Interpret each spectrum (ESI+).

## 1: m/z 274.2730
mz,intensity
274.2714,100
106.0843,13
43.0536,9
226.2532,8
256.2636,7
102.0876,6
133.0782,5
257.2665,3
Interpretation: Losses from the precursor: H2O to 256.2636. Small ions: 43.0536 C3H7+. tR 6702 s.

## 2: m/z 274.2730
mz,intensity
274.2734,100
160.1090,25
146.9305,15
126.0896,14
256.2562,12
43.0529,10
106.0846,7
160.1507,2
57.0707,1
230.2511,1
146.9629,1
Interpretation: Ion formula C16H36NO2+; adduct and structure open. A better scan would help confirm this. tR 6735 s.

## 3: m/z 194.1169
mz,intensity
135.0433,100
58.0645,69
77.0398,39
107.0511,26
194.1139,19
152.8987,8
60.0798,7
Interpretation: [M]+ of C11H16NO2; best candidate, uncertain: (4-carboxyphenyl)methyl-trimethylazanium, C[N+](C)(C)Cc1ccc(C(=O)O)cc1. tR 6753 s.
Assigned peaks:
  m/z 58.0645 C3H8N+
  m/z 60.0798 C3H10N+
  m/z 77.0398 C6H5+
  m/z 135.0433 C8H7O2+
Possible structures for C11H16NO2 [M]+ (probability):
  (4-carboxyphenyl)methyl-trimethylazanium, C[N+](C)(C)Cc1ccc(C(=O)O)cc1, p=55%
  (3-carboxyphenyl)methyl-trimethylazanium, C[N+](C)(C)Cc1cccc(C(=O)O)c1, p=6%
  none of these, p=39%

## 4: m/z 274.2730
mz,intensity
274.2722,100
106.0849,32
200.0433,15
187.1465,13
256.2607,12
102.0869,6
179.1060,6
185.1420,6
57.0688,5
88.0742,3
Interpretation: [M+H]+ of C16H35NO2; a weak lead is Lauryldiethanolamine, CCCCCCCCCCCCN(CCO)CCO or something close to it. tR 6776 s.

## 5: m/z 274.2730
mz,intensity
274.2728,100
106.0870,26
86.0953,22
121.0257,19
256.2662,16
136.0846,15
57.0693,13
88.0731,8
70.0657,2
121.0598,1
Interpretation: [M+H]+ of C16H35NO2; a weak lead is Lauryldiethanolamine, CCCCCCCCCCCCN(CCO)CCO or something close to it. tR 6816 s.
Assigned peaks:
  m/z 57.0693 C4H9+
  m/z 70.0657 C4H8N+
  m/z 86.0953 C5H12N+
  m/z 106.0870 C4H12NO2+
  m/z 274.2728 precursor
Possible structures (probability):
  Lauryldiethanolamine, CCCCCCCCCCCCN(CCO)CCO as [M+H]+, p=52%
  Palmitic acid, CCCCCCCCCCCCCCCC(=O)O as [M+NH4]+, p=4%
  none of these, p=44%

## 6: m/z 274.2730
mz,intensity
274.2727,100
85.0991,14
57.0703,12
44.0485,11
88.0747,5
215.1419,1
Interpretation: Ion formula C16H36NO2+; adduct and structure open. tR 6847 s.
Assigned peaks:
  m/z 44.0485 C2H6N+
  m/z 57.0703 C4H9+
  m/z 88.0747 C4H10NO+
  m/z 274.2727 precursor
Possible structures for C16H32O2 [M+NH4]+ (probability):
  Palmitic acid, CCCCCCCCCCCCCCCC(=O)O, p=30%
  none of these, p=70%

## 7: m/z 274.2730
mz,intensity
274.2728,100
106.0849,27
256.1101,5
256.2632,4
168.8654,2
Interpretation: Ion formula C16H36NO2+; adduct and structure open. tR 6925 s.
Assigned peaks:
  m/z 106.0849 C4H12NO2+
  m/z 256.2632 C16H34NO+
  m/z 274.2728 precursor
Possible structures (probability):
  Palmitic acid, CCCCCCCCCCCCCCCC(=O)O as [M+NH4]+, p=30%
  Lauryldiethanolamine, CCCCCCCCCCCCN(CCO)CCO as [M+H]+, p=5%
  none of these, p=65%

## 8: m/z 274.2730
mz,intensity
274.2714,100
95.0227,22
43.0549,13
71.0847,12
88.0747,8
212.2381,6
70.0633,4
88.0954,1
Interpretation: Small ions: 88.0747 C4H10NO+, 71.0847 C5H11+, 43.0549 C3H7+. tR 6966 s.

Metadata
Organism or sample type: Homo sapiens
MS platform: 6545 Q-TOF LC/MS
Study: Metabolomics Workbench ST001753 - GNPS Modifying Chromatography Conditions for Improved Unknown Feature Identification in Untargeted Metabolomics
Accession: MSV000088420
